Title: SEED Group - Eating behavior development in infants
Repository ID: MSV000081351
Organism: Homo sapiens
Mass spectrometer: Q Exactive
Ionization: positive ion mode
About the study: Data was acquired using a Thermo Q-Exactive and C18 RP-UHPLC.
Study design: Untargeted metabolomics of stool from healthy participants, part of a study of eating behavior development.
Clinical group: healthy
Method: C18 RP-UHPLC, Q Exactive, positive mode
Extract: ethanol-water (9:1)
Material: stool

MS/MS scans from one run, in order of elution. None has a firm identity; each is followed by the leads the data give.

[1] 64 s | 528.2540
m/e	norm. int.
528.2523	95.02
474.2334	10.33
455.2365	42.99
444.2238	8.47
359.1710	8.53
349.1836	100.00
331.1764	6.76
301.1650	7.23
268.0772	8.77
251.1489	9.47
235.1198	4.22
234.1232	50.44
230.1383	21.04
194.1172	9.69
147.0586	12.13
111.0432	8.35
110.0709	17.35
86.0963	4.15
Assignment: By mass alone: 110.0709 C5H8N3+. Candidate ion formulas, none certain: C24H38N3O10+ (92% of fragment height). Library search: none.

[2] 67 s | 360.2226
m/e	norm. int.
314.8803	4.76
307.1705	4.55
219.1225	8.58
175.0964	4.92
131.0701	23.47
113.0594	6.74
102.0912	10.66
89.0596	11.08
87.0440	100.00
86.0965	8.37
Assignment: Ion formula probably C14H34NO9+. Another ion of the same compound would help confirm this.

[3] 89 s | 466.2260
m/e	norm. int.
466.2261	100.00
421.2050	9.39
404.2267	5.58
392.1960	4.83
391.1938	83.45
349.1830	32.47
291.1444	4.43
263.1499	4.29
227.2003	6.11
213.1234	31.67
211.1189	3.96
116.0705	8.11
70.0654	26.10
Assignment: Precursor loses CH3NO to 421.2050, C2H5NO2 to 391.1938. By mass alone: 116.0705 C5H10NO2+, 70.0654 C4H8N+. Formula: undetermined. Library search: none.

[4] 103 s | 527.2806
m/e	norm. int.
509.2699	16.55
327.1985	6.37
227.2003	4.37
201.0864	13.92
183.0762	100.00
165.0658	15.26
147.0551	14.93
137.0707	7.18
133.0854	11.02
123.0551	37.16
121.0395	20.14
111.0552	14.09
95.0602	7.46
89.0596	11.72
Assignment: Precursor loses H2O to 509.2699. Candidate ion formulas, none certain: C22H43N2O12+ (94% of fragment height). If right, neutral C22H42N2O12, [M+H]+. Under C22H43N2O12+: fragment formulas: 183.0762 C8H11N2O3+, 123.0551 C6H7N2O+, 121.0395 C6H5N2O+. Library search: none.

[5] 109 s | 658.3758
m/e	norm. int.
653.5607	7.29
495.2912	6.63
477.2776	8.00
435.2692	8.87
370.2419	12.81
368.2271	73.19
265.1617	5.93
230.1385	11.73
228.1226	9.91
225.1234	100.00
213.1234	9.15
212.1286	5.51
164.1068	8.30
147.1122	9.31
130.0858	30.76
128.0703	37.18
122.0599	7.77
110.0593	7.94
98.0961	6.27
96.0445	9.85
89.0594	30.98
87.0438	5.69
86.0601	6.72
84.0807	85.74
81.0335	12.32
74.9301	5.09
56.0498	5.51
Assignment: By mass alone: 128.0703 C6H10NO2+, 96.0445 C5H6NO+, 89.0594 C4H9O2+, 84.0807 C5H10N+, 81.0335 C5H5O+. Formula: undetermined. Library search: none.

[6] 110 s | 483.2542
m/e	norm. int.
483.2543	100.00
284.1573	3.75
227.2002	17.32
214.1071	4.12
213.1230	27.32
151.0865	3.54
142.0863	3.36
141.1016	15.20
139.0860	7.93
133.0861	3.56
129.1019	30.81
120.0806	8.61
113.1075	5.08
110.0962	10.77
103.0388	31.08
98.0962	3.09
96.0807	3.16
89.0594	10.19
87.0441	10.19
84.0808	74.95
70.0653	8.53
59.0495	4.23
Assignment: Candidate ion formulas, none certain: C20H39N2O11+ (100% of fragment height). Under C20H39N2O11+: fragments: 227.2002 C14H27O2+, 213.1230 C10H17N2O3+, 141.1016 C7H13N2O+, 129.1019 C6H13N2O+, 103.0388 C4H7O3+, 84.0808 C5H10N+. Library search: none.

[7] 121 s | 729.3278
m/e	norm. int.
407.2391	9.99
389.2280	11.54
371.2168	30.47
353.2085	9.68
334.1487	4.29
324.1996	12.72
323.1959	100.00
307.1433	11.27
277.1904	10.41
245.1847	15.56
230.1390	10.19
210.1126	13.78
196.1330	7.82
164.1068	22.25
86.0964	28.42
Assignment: By mass alone: 164.1068 C10H14NO+, 86.0964 C5H12N+. Formula: undetermined. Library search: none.

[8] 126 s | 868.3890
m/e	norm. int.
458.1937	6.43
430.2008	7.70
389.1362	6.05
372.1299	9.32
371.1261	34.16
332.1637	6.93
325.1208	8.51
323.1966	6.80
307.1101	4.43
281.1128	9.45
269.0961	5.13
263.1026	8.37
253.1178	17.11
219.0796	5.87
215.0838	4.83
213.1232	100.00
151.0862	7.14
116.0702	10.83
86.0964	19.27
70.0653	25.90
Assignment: By mass alone: 151.0862 C8H11N2O+, 116.0702 C5H10NO2+, 86.0964 C5H12N+, 70.0653 C4H8N+. Formula: undetermined. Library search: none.

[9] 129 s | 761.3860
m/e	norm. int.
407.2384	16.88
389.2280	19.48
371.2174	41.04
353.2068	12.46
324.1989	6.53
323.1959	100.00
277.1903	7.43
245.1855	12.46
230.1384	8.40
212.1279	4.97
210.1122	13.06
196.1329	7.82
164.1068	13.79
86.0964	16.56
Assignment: By mass alone: 164.1068 C10H14NO+, 86.0964 C5H12N+. Formula: undetermined. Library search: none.

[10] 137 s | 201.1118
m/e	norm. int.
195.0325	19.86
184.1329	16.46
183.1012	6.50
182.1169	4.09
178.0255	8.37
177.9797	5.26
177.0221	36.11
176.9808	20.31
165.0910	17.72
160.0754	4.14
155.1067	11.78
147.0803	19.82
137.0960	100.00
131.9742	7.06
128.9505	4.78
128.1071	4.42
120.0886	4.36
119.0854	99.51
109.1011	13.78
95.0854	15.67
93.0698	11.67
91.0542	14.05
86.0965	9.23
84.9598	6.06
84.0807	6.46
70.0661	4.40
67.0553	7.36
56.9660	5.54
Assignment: Precursor loses 2 H2O to 165.0910, CH2O2 to 155.1067, 3 H2O to 147.0803, CH2O2 + H2O to 137.0960. Assigned ions: 147.0803 C10H11O+, 137.0960 C9H13O+, 119.0854 C9H11+. C10H17O4+; most likely C10H16O4 as [M+H]+. No structure assigned.

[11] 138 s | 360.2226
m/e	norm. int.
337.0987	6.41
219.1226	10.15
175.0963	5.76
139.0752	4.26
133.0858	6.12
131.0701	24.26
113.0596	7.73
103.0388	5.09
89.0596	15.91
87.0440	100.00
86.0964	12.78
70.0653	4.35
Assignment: Fragment formulas: 175.0963 C8H15O4+, 131.0701 C6H11O3+, 113.0596 C6H9O2+, 103.0388 C4H7O3+, 89.0596 C4H9O2+, 87.0440 C4H7O2+. Ion formula probably C14H34NO9+.

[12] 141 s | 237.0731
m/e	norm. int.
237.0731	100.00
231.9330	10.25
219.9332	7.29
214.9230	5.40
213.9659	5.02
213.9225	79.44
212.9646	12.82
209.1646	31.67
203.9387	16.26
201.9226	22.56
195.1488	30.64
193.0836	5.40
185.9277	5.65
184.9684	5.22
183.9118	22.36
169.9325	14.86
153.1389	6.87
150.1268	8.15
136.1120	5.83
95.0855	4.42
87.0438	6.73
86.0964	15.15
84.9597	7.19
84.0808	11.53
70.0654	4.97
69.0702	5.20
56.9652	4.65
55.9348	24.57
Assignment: By mass alone: 87.0438 C4H7O2+, 86.0964 C5H12N+, 84.0808 C5H10N+, 70.0654 C4H8N+, 69.0702 C5H9+. Formula: undetermined. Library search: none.

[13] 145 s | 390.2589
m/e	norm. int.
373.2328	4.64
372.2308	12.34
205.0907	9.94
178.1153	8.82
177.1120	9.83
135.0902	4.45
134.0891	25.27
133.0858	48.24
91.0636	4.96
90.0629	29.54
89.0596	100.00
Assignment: By mass alone: 89.0596 C4H9O2+. Formula: undetermined. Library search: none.

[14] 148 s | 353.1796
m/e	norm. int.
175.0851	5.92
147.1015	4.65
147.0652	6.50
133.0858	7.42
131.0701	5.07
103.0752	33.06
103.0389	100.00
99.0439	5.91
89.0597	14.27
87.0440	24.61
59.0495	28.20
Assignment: Peaks explained: 103.0752 C5H11O2+, 103.0389 C4H7O3+, 87.0440 C4H7O2+, 59.0495 C3H7O+. C15H29O9+; most likely C15H28O9 as [M+H]+. No structure assigned.
Possible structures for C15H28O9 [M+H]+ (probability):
O=C1COCCOCCOCCOCCOCCOCCOCO1 (in silico) 15%
other 85%

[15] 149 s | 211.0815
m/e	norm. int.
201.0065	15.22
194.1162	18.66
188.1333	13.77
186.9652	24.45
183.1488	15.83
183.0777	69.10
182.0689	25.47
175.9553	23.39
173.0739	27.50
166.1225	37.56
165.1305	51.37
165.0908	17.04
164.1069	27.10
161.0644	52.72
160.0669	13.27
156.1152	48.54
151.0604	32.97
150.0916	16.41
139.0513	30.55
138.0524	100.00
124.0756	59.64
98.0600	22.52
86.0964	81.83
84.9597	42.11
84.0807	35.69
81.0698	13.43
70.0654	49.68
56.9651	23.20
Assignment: Precursor loses C2H4O2 to 151.0604. By mass alone: 98.0600 C5H8NO+, 84.0807 C5H10N+, 70.0654 C4H8N+. Formula: undetermined. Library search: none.

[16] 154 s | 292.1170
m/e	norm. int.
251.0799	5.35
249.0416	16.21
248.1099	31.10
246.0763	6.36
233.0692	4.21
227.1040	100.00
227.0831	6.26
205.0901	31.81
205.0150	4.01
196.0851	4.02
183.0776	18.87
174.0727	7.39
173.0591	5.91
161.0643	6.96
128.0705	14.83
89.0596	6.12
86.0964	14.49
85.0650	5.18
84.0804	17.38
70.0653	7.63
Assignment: By mass alone: 128.0705 C6H10NO2+, 89.0596 C4H9O2+, 86.0964 C5H12N+, 84.0804 C5H10N+, 70.0653 C4H8N+. Formula: undetermined. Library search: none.

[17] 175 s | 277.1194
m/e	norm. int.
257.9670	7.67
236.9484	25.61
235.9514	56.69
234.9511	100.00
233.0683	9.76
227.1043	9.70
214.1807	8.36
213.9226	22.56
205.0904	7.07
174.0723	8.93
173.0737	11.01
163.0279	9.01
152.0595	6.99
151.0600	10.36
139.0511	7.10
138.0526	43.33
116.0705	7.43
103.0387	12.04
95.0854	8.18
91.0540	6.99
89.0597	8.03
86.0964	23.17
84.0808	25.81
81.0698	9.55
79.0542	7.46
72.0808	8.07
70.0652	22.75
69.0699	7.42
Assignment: By mass alone: 103.0387 C4H7O3+, 86.0964 C5H12N+, 84.0808 C5H10N+, 81.0698 C6H9+, 70.0652 C4H8N+. Formula: undetermined. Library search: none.

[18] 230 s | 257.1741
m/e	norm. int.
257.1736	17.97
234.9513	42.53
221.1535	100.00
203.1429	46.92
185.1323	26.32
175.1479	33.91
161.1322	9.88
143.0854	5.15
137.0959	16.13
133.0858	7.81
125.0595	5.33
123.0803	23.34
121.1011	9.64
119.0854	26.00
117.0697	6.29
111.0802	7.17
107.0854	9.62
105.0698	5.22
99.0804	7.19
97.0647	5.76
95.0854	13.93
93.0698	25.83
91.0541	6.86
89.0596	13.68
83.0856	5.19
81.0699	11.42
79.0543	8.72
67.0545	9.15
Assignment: Precursor loses 2 H2O to 221.1535, 3 H2O to 203.1429. A weak lead: FA 14:2;O2, C14H24O4, [M+H]+.

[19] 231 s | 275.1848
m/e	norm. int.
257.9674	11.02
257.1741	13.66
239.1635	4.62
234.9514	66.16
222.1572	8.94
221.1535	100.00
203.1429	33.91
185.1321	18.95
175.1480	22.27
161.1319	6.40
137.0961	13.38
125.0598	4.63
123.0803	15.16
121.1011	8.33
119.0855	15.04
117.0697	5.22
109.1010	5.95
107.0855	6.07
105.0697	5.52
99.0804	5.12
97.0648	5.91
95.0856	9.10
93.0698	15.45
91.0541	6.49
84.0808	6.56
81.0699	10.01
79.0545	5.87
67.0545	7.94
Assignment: Precursor loses H2O to 257.1741, 3 H2O to 221.1535. Main product ions: 221.1535 C14H21O2+, 203.1429 C14H19O+, 185.1321 C14H17+, 175.1480 C13H19+. [M+H]+ of C14H26O5; a weak lead is 7-hydroxytetradecanedioic acid, O=C(O)CCCCCCC(O)CCCCCC(=O)O or something close to it.
Possible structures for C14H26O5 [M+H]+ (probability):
7-hydroxytetradecanedioic acid, O=C(O)CCCCCCC(O)CCCCCC(=O)O 19%
3-hydroxytetradecanedioic acid, O=C(O)CCCCCCCCCCC(O)CC(=O)O 6%
5-hydroxytetradecanedioic acid, O=C(O)CCCCCCCCC(O)CCCC(=O)O 5%
other 70%
